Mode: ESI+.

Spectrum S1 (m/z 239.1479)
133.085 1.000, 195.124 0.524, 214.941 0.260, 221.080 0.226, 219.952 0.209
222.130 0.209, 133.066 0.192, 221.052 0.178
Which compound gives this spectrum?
Ranked ion formulas (unconfirmed): C10H23O6+, score 0.16. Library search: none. tR 0.8 min.

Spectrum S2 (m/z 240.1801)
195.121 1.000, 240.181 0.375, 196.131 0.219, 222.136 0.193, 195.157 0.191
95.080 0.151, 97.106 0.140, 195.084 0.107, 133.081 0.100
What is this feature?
Mass differences fit CH3NO to 195.157, C2H7N to 195.121. No confident formula. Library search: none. tR 0.9 min.

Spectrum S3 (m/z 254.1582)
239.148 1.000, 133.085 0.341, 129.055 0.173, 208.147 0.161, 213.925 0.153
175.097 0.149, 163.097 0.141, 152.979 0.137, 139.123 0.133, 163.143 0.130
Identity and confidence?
Mass differences fit C3H9NO2 to 163.097. Ranked ion formulas (unconfirmed): C10H24NO6+, score 0.31. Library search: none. tR 1.0 min.

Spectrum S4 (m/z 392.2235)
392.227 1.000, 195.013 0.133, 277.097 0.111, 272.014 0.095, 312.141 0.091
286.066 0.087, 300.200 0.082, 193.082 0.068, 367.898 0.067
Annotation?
Tentative composition C16H35NNaO8+. Another ion of the same compound would help confirm this. tR 1.9 min.

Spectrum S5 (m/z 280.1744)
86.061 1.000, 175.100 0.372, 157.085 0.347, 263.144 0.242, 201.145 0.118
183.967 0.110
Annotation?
Tentative composition C12H26NO6+. Another ion of the same compound would help confirm this. tR 2.1 min.

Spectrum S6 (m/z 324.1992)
130.088 1.000 (C6H12NO2+), 324.201 0.654 (C14H30NO7+ (precursor)), 306.190 0.562 (C14H28NO6+), 174.111 0.536 (C8H16NO3+), 262.159 0.269
322.155 0.232, 263.175 0.213, 307.259 0.202, 99.044 0.200 (C5H7O2+), 283.958 0.189
Identity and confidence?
Tentative composition C14H30NO7+. Another ion of the same compound would help confirm this. tR 2.2 min.

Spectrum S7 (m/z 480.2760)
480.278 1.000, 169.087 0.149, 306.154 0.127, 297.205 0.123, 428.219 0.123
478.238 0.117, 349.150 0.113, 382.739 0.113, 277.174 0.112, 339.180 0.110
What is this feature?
Tentative composition C20H43NNaO10+. Another ion of the same compound would help confirm this. tR 2.3 min.

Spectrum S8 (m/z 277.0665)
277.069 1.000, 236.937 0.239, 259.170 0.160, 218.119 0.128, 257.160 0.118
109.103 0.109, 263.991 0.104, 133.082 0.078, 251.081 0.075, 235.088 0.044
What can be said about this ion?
The ion is C12H14NaO6+. Another ion of the same compound would help confirm this. tR 2.9 min.

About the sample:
Acquired on: maXis
Sample metadata: run type: blank
Study: skin swabs
Accession: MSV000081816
